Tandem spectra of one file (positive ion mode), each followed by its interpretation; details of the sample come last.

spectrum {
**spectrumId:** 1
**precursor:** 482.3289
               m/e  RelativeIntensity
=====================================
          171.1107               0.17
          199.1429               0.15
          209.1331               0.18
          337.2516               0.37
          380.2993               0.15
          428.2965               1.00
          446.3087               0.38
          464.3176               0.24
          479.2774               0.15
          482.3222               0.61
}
Tentative formulas, best first: C27H48NO4S+ (score 0.70, explains 58%). The first would be C27H47NO4S as [M+H]+. Under C27H48NO4S+: main product ions: 464.3176 C27H46NO3S+, 446.3087 C27H44NO2S+, 428.2965 C27H42NOS+, 380.2993 C23H42NOS+, 337.2516 C24H33O+, 209.1331 C16H17+. Mass differences fit H2O to 464.3176, 2 H2O to 446.3087, 3 H2O to 428.2965. Elutes at 5.9 min.

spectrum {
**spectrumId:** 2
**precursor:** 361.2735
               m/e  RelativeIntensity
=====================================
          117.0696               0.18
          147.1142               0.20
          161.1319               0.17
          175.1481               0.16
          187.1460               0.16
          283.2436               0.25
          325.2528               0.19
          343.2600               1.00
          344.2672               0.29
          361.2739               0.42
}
Ion formula C23H37O3+; adduct and structure open. Elutes at 5.6 min.

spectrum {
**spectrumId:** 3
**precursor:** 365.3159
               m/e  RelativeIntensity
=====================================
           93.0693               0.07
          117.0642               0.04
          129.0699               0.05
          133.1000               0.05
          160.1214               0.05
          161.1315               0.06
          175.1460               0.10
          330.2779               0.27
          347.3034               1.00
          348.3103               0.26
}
A weak lead: FA 18:3;O amide of putrescine, C22H40N2O2, [M+H]+. Elutes at 5.5 min.
Assigned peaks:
347.3034 = C22H39N2O+ (H2O lost)
330.2779 = C22H36NO+ (H2O + NH3 lost)
161.1315 = C12H17+
133.1000 = C10H13+
129.0699 = C10H9+
93.0693 = C7H9+

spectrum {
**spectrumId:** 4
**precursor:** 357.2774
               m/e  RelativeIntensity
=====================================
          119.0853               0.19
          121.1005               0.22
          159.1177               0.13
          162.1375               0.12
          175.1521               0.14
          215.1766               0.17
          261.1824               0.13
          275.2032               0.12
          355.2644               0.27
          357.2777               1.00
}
Tentative composition C24H37O2+. Elutes at 5.7 min.

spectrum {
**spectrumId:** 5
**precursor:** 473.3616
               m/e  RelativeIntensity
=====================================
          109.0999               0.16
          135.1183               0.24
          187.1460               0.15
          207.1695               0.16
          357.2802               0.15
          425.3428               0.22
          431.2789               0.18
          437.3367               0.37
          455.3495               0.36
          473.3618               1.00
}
Ion formula C30H49O4+; adduct and structure open. Elutes at 5.6 min.

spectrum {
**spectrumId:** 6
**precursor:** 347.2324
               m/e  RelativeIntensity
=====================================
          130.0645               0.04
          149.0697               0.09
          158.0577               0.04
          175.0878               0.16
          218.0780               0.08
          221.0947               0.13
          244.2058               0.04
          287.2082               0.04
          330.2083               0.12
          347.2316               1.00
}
Tentative composition C20H31N2O3+. Elutes at 5.7 min.

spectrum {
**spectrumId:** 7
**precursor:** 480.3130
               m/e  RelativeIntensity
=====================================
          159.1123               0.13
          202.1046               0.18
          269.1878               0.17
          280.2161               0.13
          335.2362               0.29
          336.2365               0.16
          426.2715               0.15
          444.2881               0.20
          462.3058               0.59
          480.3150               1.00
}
Tentative composition C27H46NO4S+. This scan alone may not settle the call. Elutes at 5.4 min.

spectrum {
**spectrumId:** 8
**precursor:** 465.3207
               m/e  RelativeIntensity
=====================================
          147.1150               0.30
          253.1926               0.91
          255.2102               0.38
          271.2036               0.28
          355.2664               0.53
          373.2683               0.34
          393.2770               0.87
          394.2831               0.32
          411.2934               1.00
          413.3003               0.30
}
Ion formula C27H45O6+; adduct and structure open. Elutes at 5.3 min.

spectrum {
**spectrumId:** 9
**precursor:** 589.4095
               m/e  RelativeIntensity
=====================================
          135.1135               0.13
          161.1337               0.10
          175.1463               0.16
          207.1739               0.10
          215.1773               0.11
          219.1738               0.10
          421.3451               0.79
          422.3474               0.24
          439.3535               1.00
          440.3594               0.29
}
Tentative composition C35H57O7+. This ion alone may not settle the call. Elutes at 5.9 min.

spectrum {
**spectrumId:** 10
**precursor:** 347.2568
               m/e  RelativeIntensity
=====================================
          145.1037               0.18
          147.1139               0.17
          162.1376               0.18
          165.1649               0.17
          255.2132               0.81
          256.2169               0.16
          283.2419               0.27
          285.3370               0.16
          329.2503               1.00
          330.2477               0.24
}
Tentative composition C22H35O3+. Elutes at 5.9 min.

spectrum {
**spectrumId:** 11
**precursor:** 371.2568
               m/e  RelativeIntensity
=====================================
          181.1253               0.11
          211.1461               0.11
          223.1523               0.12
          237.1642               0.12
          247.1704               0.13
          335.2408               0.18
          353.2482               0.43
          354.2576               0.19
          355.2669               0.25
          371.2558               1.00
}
Ion formula C24H35O3+; adduct and structure open. Elutes at 5.5 min.

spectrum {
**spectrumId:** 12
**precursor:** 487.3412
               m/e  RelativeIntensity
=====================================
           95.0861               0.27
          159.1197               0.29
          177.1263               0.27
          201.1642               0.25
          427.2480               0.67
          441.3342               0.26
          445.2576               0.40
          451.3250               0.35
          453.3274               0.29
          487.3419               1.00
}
Ion formula C30H47O5+; adduct and structure open. Some main peaks are unassigned, so the spectrum may be mixed. Elutes at 5.4 min.

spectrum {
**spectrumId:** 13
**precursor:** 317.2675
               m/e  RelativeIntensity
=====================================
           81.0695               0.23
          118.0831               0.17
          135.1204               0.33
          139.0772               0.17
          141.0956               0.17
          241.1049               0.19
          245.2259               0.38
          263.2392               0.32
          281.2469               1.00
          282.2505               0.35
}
Mass differences fit 2 H2O to 281.2469. By mass alone: 81.0695 C6H9+. Elutes at 5.9 min.

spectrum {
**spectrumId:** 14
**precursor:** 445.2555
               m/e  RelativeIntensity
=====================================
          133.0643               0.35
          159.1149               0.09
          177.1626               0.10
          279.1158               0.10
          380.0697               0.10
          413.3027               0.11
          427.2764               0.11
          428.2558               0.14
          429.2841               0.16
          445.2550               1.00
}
Ion formula C24H38NaO6+; adduct and structure open. This ion alone may not settle the call. Elutes at 5.4 min.

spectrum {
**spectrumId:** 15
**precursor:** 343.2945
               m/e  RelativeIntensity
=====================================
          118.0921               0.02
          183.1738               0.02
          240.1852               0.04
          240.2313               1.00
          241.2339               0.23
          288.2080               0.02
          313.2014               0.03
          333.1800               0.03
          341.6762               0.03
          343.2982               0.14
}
Ion formula C19H39N2O3+; adduct and structure open. Likely class: Carboxylic acids and derivatives. This scan alone may not settle the call. Elutes at 5.5 min.
Assigned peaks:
343.2982 = C19H39N2O3+ (precursor)
240.2313 = C15H30NO+

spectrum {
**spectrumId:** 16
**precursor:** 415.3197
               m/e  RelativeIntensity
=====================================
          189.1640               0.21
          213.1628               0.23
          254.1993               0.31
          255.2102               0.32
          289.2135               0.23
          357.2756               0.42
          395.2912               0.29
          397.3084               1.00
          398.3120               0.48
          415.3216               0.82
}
Ion formula C27H43O3+; adduct and structure open. Elutes at 5.9 min.

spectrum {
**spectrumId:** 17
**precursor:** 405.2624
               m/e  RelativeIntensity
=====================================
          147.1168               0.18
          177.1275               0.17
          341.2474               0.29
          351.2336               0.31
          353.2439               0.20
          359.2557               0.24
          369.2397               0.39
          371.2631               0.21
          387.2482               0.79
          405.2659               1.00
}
Mass differences fit 2 H2O to 369.2397, CH2O2 to 359.2557, CH2O2 + H2O to 341.2474. By mass alone: 147.1168 C11H15+. Elutes at 5.4 min.

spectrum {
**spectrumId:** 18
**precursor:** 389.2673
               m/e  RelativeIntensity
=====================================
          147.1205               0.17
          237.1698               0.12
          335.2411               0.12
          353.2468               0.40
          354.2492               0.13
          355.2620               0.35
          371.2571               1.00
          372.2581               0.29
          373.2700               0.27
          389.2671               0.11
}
Ion formula C24H37O4+; adduct and structure open. This scan alone may not settle the call. Elutes at 5.5 min.

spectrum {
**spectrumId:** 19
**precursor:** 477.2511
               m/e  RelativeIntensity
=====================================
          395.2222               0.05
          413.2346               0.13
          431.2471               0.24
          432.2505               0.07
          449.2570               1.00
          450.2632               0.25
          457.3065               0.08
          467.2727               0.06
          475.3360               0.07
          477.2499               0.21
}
Tentative formulas, best first: C25H38N2O5P+ (score 0.14, explains 51%); C26H38ClN2O4+ (score 0.12, explains 51%). Mass differences fit CO to 449.2570, CH2O2 to 431.2471, CH2O2 + H2O to 413.2346. Elutes at 5.8 min.

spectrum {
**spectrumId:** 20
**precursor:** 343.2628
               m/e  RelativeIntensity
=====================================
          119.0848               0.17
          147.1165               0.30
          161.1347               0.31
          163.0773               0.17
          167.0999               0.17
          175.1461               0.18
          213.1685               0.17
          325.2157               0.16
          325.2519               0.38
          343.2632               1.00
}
Mass differences fit H2O to 325.2519. By mass alone: 147.1165 C11H15+, 119.0848 C9H11+. Elutes at 5.3 min.

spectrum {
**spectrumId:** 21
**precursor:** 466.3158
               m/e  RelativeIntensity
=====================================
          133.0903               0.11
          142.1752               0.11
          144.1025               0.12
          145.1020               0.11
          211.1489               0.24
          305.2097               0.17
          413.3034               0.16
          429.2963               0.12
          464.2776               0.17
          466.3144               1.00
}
Tentative composition C26H44NO6+. This spectrum alone may not be enough to confirm it. Elutes at 5.4 min.

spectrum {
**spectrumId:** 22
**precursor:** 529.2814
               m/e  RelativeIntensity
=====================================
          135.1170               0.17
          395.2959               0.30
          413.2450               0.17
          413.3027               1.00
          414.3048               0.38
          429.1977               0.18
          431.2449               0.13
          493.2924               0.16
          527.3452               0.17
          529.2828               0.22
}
Ion formula C27H45O8S+; adduct and structure open. This scan alone may not settle the call. Some main peaks are unassigned, so the spectrum may be mixed. Elutes at 5.8 min.

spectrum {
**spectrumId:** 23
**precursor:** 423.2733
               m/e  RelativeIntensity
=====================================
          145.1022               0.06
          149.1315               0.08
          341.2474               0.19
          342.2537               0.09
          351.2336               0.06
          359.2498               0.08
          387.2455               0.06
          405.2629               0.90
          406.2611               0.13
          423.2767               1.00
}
Mass differences fit H2O to 405.2629. By mass alone: 149.1315 C11H17+. Elutes at 5.4 min.

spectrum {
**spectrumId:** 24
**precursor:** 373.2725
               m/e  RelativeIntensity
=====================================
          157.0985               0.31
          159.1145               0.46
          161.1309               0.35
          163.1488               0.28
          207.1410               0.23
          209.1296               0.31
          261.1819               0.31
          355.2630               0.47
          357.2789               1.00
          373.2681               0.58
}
Mass differences fit H2O to 355.2630. Elutes at 5.7 min.

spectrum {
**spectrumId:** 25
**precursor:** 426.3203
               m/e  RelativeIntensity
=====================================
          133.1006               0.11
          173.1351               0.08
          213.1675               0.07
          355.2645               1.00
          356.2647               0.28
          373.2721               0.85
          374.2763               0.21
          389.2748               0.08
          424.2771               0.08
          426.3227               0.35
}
Ion formula C24H44NO5+; adduct and structure open. This scan alone may not settle the call. Elutes at 5.3 min.

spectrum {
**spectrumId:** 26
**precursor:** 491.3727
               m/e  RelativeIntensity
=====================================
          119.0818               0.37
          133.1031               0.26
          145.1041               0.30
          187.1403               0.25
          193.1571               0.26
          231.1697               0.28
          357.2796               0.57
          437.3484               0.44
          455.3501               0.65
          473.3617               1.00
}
Ion formula C30H51O5+; adduct and structure open. Some main peaks are unassigned, so the spectrum may be mixed. Elutes at 5.6 min.

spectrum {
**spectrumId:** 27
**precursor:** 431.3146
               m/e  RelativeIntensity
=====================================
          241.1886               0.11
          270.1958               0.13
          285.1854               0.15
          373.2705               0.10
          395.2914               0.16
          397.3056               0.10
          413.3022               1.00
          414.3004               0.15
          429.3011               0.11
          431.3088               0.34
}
Tentative composition C27H43O4+. Elutes at 5.7 min.
Assigned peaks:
413.3022 = C27H41O3+ (H2O lost)
395.2914 = C27H39O2+ (2 H2O lost)
285.1854 = C19H25O2+
270.1958 = C19H26O+•

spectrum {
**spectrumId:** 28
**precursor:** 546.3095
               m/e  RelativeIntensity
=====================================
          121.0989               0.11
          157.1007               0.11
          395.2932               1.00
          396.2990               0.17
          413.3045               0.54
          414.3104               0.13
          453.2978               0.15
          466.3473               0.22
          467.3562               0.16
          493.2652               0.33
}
Tentative composition C27H48NO8S+. This ion alone may not settle the call. Elutes at 5.7 min.

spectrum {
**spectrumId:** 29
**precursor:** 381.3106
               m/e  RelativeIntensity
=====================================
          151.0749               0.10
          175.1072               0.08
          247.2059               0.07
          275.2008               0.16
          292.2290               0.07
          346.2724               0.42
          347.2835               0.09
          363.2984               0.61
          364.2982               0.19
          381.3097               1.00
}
Tentative composition C22H41N2O3+. Elutes at 5.5 min.
Assigned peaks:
381.3097 = C22H41N2O3+ (precursor)
363.2984 = C22H39N2O2+ (H2O lost)
346.2724 = C22H36NO2+ (H2O + NH3 lost)
247.2059 = C17H27O+
175.1072 = C7H15N2O3+
151.0749 = C9H11O2+

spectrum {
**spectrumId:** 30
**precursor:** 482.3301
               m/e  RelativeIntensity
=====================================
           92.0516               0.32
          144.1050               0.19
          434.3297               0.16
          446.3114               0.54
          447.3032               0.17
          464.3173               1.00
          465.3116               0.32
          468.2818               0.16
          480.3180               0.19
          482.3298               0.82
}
Mass differences fit H2O to 464.3173. Elutes at 5.5 min.

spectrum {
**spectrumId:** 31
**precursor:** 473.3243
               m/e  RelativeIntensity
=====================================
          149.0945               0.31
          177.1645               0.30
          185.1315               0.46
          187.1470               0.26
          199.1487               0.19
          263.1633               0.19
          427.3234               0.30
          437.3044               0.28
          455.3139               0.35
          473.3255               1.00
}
Ion formula C29H45O5+; adduct and structure open. Elutes at 5.4 min.

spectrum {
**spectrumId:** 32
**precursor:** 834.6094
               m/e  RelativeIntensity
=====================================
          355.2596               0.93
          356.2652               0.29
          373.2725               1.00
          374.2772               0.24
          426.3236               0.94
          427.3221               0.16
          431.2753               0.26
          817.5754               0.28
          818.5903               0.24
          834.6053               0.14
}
Tentative composition C48H84NO10+. This ion alone may not settle the call. Elutes at 5.6 min.

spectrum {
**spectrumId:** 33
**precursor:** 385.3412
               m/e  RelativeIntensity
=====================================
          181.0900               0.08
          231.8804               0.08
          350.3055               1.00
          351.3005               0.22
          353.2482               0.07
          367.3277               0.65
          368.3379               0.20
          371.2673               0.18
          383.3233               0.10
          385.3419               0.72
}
Tentative composition C22H45N2O3+. Elutes at 5.5 min.
Assigned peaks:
385.3419 = C22H45N2O3+ (precursor)
351.3005 = C21H39N2O2+ (CH6O lost)
350.3055 = C22H40NO2+ (H2O + NH3 lost)

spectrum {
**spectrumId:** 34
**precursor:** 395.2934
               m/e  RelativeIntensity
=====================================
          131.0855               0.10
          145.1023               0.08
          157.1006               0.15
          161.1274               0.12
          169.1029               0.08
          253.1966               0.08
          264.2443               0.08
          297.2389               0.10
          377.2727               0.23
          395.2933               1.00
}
Tentative composition C27H39O2+. This scan alone may not settle the call. Elutes at 5.7 min.

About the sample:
Species: Mus musculus
Acquired on: maXis
Sample: health: autism spectrum disorder model
Study: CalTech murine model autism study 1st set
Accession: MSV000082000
